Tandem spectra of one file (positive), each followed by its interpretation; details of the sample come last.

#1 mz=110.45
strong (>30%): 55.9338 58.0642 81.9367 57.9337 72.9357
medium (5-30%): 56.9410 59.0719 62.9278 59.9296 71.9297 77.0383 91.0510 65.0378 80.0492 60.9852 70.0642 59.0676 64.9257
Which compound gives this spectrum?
Formula: undetermined. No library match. It comes off at 1289 s.

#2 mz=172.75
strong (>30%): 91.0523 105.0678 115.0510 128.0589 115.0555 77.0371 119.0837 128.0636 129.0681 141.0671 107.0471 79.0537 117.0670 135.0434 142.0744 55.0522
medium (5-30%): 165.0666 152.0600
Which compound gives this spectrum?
Formula: undetermined. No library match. It comes off at 1289 s.

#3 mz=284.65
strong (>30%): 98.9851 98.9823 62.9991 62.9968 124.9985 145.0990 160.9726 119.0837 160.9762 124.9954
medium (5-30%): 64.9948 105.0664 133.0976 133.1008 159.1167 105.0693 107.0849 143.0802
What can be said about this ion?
Formula: undetermined. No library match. It comes off at 1290 s.

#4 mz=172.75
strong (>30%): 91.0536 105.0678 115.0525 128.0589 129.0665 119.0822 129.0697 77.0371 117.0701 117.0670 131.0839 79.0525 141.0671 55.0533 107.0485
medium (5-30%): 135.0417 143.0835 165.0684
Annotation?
Formula: undetermined. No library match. It comes off at 1290 s.

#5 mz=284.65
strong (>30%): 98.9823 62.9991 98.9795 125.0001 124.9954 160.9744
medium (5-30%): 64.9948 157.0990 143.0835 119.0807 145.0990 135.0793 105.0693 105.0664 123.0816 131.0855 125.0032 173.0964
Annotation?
Formula: undetermined. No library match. It comes off at 1290 s.

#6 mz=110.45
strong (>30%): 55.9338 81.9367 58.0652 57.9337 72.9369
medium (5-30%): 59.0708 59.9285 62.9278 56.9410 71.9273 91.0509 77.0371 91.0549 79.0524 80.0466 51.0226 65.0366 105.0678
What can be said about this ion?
Formula: undetermined. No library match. It comes off at 1291 s.

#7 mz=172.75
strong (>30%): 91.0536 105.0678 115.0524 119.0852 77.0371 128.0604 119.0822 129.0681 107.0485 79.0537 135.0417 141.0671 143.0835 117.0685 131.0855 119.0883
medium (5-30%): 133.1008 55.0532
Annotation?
Formula: undetermined. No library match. It comes off at 1291 s.

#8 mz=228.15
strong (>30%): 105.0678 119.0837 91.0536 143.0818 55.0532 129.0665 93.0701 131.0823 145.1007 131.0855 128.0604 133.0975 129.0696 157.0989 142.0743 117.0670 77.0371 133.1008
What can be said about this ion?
By mass alone: 131.0855 C10H11+, 129.0696 C10H9+, 93.0701 C7H9+. Formula: undetermined. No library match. It comes off at 1291 s.

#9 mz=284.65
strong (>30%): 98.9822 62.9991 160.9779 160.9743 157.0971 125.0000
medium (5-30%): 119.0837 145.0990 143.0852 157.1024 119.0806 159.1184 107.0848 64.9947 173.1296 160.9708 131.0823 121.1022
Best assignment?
Formula: undetermined. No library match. It comes off at 1291 s.

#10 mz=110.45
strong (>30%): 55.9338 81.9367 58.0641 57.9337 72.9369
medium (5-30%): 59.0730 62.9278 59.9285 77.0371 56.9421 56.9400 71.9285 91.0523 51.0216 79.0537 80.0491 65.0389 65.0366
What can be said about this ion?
Formula: undetermined. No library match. It comes off at 1291 s.

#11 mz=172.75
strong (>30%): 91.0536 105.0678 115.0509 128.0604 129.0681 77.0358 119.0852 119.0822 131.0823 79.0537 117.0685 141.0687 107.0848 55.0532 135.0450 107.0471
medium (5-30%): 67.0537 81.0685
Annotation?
Formula: undetermined. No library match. It comes off at 1291 s.

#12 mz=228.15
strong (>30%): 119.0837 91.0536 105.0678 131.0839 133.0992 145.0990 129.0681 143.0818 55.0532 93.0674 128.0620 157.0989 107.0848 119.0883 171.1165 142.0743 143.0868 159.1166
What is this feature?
By mass alone: 171.1165 C13H15+, 159.1166 C12H15+. Formula: undetermined. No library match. It comes off at 1292 s.

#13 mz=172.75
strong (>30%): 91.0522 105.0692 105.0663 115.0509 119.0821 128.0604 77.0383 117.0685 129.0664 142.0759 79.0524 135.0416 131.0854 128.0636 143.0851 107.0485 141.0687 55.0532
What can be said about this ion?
Formula: undetermined. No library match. It comes off at 1292 s.

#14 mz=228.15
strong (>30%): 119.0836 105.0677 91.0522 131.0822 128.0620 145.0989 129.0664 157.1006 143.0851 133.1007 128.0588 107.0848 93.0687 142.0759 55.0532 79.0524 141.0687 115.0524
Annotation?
Formula: undetermined. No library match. It comes off at 1292 s.

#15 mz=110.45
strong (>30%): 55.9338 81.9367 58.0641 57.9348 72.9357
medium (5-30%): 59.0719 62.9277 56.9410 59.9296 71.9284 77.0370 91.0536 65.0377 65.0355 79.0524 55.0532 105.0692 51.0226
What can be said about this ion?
Formula: undetermined. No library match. It comes off at 1293 s.

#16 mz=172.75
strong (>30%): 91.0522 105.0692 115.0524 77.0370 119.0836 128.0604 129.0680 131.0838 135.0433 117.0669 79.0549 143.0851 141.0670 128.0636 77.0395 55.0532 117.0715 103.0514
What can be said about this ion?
Formula: undetermined. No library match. It comes off at 1293 s.

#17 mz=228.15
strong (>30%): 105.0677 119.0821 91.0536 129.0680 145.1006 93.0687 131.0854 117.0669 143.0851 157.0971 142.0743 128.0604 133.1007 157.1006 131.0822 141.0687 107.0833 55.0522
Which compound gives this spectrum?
By mass alone: 131.0854 C10H11+. Formula: undetermined. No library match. It comes off at 1293 s.

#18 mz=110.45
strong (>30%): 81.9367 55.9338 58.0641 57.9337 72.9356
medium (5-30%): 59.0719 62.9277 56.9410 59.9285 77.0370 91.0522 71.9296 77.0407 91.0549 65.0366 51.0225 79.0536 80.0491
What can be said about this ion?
Formula: undetermined. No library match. It comes off at 1293 s.

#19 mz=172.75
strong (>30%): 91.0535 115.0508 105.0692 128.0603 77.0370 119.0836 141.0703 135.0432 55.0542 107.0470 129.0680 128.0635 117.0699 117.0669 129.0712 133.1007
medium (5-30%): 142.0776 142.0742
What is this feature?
Formula: undetermined. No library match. It comes off at 1294 s.

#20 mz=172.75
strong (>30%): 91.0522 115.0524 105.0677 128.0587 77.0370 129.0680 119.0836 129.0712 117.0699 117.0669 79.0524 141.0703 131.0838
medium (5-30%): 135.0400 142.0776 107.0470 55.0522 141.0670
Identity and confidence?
Formula: undetermined. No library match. It comes off at 1294 s.

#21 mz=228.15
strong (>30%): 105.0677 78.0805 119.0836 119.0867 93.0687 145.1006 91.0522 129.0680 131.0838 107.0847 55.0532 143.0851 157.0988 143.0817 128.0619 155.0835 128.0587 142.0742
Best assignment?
Formula: undetermined. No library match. It comes off at 1294 s.

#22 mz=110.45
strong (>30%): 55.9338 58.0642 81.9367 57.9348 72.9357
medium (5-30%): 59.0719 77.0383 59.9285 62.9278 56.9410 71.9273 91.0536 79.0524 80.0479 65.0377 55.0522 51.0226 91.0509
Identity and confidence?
Formula: undetermined. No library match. It comes off at 1295 s.

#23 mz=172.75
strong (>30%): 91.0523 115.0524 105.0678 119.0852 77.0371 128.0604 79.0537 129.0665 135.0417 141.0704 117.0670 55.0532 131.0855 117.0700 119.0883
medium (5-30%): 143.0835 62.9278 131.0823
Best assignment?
Formula: undetermined. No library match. It comes off at 1295 s.

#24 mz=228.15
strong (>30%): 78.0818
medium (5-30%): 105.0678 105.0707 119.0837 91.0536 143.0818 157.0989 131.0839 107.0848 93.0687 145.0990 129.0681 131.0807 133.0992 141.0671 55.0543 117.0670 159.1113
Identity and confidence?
By mass alone: 55.0543 C4H7+. Formula: undetermined. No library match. It comes off at 1295 s.

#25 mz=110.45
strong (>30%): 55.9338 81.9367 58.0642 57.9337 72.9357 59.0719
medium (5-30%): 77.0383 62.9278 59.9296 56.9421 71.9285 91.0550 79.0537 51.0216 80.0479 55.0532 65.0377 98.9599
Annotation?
Formula: undetermined. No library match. It comes off at 1296 s.

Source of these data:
Source given for the study: Water
Material: drinking water passive sampler extract
Method: in-house method, reversed-phase LC-HRMS
